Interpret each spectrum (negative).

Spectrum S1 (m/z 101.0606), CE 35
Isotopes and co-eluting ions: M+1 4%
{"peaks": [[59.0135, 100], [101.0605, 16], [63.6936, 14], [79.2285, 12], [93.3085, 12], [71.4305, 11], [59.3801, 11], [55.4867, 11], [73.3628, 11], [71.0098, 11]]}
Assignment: Ion formula probably C5H9O2-. Retention 21.6 min.
Peak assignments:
- 59.0135: C2H3O2- loss of C3H6
- 101.0605: C5H9O2- (precursor)

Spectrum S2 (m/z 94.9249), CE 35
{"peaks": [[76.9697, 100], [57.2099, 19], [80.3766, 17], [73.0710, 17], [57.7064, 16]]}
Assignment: Likely inorganic or metal-containing ion. This scan alone may not settle the call. Retention 21.6 min.

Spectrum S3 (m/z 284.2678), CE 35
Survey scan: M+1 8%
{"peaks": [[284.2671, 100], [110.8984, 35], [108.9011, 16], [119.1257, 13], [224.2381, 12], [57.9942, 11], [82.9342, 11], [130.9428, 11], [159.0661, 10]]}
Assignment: Ion formula C18H35O2-; adduct and structure open. What was isolated is the M+1 isotope of that ion. Retention 21.6 min.

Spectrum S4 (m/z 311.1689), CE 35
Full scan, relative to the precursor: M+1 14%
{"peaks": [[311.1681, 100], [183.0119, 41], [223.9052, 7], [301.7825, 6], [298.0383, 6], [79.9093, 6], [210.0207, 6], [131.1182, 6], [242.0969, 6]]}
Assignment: Ion formula probably C17H27O3S-. Retention 21.6 min.
Peak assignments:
- 183.0119: C8H7O3S-
- 242.0969: C12H18O3S-•
- 311.1681: C17H27O3S- (precursor)
Ranked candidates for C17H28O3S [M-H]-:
- C11-LAS, CCCCCCC(CCCC)c1ccc(S(=O)(=O)O)cc1: 0.23
- 4-undecan-3-ylbenzenesulfonic acid, CCCCCCCCC(CC)c1ccc(S(=O)(=O)O)cc1: 0.06
- 4-undecylbenzenesulfonic acid, CCCCCCCCCCCc1ccc(S(=O)(=O)O)cc1: 0.03
- something else: 0.68

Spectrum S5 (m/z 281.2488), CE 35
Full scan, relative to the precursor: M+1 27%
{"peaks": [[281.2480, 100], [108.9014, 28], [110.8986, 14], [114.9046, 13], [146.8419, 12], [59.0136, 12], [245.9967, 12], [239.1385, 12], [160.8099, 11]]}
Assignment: Ion formula probably C18H33O2-. This scan alone may not settle the call. Retention 21.6 min.

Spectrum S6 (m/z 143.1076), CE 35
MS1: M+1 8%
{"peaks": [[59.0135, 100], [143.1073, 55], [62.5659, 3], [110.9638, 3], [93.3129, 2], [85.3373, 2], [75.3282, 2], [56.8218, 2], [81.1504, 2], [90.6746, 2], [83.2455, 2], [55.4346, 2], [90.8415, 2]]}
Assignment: Ion C8H15O2-, likely [M-H]- of C8H16O2; structure open. This scan alone may not settle the call. Retention 21.6 min.
Peak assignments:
- 59.0135: C2H3O2- loss of C6H12
- 143.1073: C8H15O2- (precursor)
Ranked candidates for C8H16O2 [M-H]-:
- Hexyl acetate, CCCCCCOC(C)=O: 0.23
- something else: 0.77

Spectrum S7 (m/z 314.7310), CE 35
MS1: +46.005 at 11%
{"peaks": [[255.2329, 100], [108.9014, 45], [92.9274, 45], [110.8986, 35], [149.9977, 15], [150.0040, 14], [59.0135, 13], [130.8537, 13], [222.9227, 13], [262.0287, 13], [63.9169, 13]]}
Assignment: Likely inorganic or metal-containing ion. Retention 21.6 min.

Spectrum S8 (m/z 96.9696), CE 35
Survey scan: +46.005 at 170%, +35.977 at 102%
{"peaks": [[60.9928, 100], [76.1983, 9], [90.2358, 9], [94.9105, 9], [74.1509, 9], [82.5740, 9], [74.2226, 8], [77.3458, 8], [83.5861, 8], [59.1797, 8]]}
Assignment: Ion formula probably CH2ClO3-. This scan alone may not settle the call. Retention 21.6 min.
Peak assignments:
- 60.9928: CHO3- loss of HCl
Ranked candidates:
- Carbonic acid, O=C(O)O as [M+Cl]-: 0.20
- chloromethanetriol, OC(O)(O)Cl as [M-H]-: 0.06
- something else: 0.74

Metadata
Sample origin: Vibrio cholerae
Instrument: Thermo Fusion Orbitrap
Study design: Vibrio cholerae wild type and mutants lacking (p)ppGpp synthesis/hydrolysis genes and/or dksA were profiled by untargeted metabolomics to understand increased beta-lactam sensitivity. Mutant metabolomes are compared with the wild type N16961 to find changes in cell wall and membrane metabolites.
Material: bacterial cells
Method: hilic neg
Strain: N16961 background
Sample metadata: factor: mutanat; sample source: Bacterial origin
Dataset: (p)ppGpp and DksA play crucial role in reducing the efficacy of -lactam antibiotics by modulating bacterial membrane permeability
